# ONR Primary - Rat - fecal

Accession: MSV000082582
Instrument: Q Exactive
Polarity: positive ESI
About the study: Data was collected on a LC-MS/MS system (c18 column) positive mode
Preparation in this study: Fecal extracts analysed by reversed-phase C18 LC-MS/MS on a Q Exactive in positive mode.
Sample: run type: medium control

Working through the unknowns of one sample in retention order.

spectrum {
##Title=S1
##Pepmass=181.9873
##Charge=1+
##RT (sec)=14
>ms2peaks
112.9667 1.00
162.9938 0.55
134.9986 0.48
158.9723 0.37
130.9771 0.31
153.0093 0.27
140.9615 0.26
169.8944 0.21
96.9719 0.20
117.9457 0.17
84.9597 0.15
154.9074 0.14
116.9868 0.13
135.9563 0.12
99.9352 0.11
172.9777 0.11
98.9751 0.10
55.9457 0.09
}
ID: Reads as inorganic or metal-containing ion. Estimated probability 0.65.

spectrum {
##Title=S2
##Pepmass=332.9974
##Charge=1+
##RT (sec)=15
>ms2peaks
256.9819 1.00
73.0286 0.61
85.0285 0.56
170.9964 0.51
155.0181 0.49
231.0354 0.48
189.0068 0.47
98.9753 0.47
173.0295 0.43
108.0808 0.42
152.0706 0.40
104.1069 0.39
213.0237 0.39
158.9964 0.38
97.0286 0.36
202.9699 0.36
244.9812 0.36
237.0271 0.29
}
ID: Small ions: 108.0808 C7H10N+, 104.1069 C5H14NO+, 97.0286 C5H5O2+, 85.0285 C4H5O2+, 73.0286 C3H5O2+. Commonly read as 104.1069 (choline), though other structures fit. No confident formula. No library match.

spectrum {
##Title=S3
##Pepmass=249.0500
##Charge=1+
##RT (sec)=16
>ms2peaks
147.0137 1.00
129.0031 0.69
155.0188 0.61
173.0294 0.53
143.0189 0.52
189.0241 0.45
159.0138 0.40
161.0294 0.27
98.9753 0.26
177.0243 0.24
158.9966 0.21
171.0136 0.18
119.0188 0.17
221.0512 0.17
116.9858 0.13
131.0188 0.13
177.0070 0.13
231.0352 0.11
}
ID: No confident formula. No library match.

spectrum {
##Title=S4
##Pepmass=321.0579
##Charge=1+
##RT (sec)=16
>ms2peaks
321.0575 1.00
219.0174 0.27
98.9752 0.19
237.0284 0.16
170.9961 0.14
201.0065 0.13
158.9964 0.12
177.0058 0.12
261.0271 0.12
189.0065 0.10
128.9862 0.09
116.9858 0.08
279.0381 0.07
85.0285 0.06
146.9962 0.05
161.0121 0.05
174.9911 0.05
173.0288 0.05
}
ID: Reads as metal adduct ion. Estimated probability 0.51.

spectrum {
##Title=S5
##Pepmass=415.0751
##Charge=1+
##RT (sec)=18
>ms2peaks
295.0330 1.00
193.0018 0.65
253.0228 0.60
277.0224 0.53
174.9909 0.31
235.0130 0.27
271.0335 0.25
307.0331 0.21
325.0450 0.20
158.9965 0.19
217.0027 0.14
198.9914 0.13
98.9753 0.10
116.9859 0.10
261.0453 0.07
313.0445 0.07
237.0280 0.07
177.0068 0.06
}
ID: Precursor loses C6H10O5 to 253.0228, C6H12O6 to 235.0130. No confident formula. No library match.

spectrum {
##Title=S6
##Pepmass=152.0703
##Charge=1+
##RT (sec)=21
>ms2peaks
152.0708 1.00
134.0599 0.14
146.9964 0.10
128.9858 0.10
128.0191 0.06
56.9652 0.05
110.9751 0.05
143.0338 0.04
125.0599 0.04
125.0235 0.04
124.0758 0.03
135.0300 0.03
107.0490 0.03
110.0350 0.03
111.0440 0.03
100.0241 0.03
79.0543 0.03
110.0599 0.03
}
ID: C8H10NO2+; most likely C8H9NO2 as [M+H]+. No structure assigned.

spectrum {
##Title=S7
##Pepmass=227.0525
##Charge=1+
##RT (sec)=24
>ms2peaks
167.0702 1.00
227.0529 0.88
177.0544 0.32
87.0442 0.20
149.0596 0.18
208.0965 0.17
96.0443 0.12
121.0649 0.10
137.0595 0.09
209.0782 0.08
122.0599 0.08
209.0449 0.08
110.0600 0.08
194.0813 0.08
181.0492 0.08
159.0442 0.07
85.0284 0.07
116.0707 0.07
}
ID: The ion is C8H12NaO6+. Another ion of the same compound would help confirm this.

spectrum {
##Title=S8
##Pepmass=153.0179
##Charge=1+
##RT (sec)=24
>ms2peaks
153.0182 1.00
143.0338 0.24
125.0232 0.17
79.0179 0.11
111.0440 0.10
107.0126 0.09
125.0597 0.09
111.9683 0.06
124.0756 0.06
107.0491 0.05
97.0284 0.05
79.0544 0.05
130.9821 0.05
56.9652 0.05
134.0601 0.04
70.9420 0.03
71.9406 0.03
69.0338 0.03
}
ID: The ion is C7H5O4+.

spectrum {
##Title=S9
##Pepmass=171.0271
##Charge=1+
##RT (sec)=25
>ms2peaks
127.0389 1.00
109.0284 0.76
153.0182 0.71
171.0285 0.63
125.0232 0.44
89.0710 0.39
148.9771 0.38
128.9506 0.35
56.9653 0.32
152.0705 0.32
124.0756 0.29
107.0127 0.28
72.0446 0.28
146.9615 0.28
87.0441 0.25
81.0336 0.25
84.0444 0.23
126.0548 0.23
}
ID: Small ions: 127.0389 C6H7O3+, 125.0232 C6H5O3+, 109.0284 C6H5O2+, 87.0441 C4H7O2+, 81.0336 C5H5O+. No confident formula. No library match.

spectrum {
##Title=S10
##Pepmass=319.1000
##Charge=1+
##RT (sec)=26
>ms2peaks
319.0994 1.00 "C11H20NaO9+ precursor"
287.0733 0.89 "C10H16NaO8+ (loss of CH4O)"
301.1179 0.15
86.0966 0.06
157.0481 0.06
69.0338 0.05 "C4H5O+"
113.0597 0.05 "C6H9O2+"
153.0181 0.05 "C7H5O4+ (loss of C4H15NaO5)"
87.0442 0.05 "C4H7O2+"
300.1424 0.04
273.0941 0.04 "C10H18NaO7+ (loss of CH2O2)"
70.0655 0.04
128.0711 0.04
154.0219 0.04
72.0811 0.03
68.0498 0.03
126.0546 0.03
53.0069 0.02
}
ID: Ion formula probably C11H20NaO9+. This scan alone may not settle the call. Estimated probability 0.71.
Ranked candidates for C11H20O9 [M+Na]+: 0.17 COC1OC(COC2OC(CO)C(O)C2O)C(O)C1O | 0.03 COC1OC(CO)C(OC2OC(CO)C(O)C2O)C1O | 0.03 COC1OCC(O)C(O)C1OC1OCC(O)C(O)C1O | 0.03 COC1OC(CO)C(O)C1OC1OC(CO)C(O)C1O | 0.74 none of these

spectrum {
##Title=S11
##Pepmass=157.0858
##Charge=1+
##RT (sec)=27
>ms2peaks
97.0648 1.00 "C6H9O+ (loss of C2H4O2)"
97.0284 0.44 "C5H5O2+ (loss of C3H8O)"
139.0389 0.24
111.0804 0.17 "C7H11O+ (loss of CH2O2)"
139.0752 0.15 "C8H11O2+ (loss of H2O)"
125.0233 0.12
113.0232 0.11 "C5H5O3+ (loss of C3H8)"
157.0859 0.10 "C8H13O3+ precursor"
55.0183 0.08 "C3H3O+ (loss of C5H10O2)"
140.0704 0.07
87.0441 0.06 "C4H7O2+ (loss of C4H6O)"
115.9640 0.06
111.0442 0.06 "C6H7O2+ (loss of C2H6O)"
71.0495 0.05 "C4H7O+ (loss of C4H6O2)"
69.0338 0.05 "C4H5O+ (loss of C4H8O2)"
85.0285 0.03
138.1275 0.03
98.0680 0.03
}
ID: The ion is C8H13O3+. This scan alone may not settle the call. Estimated probability 0.95.

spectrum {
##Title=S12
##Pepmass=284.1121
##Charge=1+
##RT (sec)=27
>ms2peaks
284.1125 1.00 "C13H18NO6+ precursor"
266.1027 0.29 "C13H16NO5+ (loss of H2O)"
84.9598 0.20
70.0654 0.17 "C4H8N+"
192.0654 0.17 "C10H10NO3+ (loss of C3H8O3)"
230.9600 0.17
252.0865 0.16 "C12H14NO5+ (loss of CH4O)"
72.9372 0.12
265.9737 0.09
150.0558 0.09 "C8H8NO2+ (loss of C5H10O4)"
266.1379 0.08
152.0572 0.08
206.0809 0.07 "C11H12NO3+ (loss of C2H6O3)"
137.0652 0.07
90.9480 0.07
97.0282 0.07 "C5H5O2+ (loss of C8H13NO4)"
153.0185 0.06 "C7H5O4+ (loss of C6H13NO2)"
164.0706 0.06 "C9H10NO2+ (loss of C4H8O4)"
}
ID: Ion formula probably C13H18NO6+. Estimated probability 0.78.

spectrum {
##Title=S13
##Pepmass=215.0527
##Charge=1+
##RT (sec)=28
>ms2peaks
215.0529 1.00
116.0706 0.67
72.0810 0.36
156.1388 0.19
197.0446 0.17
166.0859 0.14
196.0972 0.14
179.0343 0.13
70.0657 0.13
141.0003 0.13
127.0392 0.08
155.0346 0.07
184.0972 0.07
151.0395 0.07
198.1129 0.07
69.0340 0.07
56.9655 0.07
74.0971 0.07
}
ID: Small ions: 69.0340 C4H5O+. No confident formula. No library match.

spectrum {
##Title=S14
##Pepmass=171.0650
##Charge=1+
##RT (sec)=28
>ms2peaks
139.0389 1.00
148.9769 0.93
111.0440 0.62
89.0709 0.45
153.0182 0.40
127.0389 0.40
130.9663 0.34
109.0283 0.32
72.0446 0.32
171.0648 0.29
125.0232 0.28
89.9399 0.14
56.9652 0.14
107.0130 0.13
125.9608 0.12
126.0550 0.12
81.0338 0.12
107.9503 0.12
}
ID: C8H11O4+; most likely C8H10O4 as [M+H]+. No structure assigned.

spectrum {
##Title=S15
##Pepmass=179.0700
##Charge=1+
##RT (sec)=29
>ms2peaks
147.0440 1.00 "C9H7O2+ (loss of CH4O)"
119.0491 0.54 "C8H7O+ (loss of C2H4O2)"
179.0699 0.41 "C10H11O3+ precursor"
91.0542 0.12 "C7H7+ (loss of C3H4O3)"
151.0390 0.10 "C8H7O3+ (loss of C2H4)"
151.0752 0.09 "C9H11O2+ (loss of CO)"
137.0600 0.08 "C8H9O2+ (loss of C2H2O)"
161.0600 0.07 "C10H9O2+ (loss of H2O)"
136.0757 0.06
110.0600 0.06
123.0440 0.05 "C7H7O2+ (loss of C3H4O)"
105.0699 0.05 "C8H9+ (loss of C2H2O3)"
133.0647 0.05 "C9H9O+ (loss of CH2O2)"
148.0476 0.05
85.0286 0.05 "C4H5O2+ (loss of C6H6O)"
132.0808 0.05
95.0493 0.05 "C6H7O+ (loss of C4H4O2)"
150.0915 0.05
}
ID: [M+H]+ of C10H10O3; probably Methyl 4-hydroxycinnamate, COC(=O)C=Cc1ccc(O)cc1 or a near isomer. Estimated probability 0.70.
Ranked candidates for C10H10O3 [M+H]+: 0.31 Methyl 4-hydroxycinnamate, COC(=O)C=Cc1ccc(O)cc1 | 0.04 methyl (2E)-3-(3-hydroxyphenyl)acrylate, COC(=O)C=Cc1cccc(O)c1 | 0.65 none of these
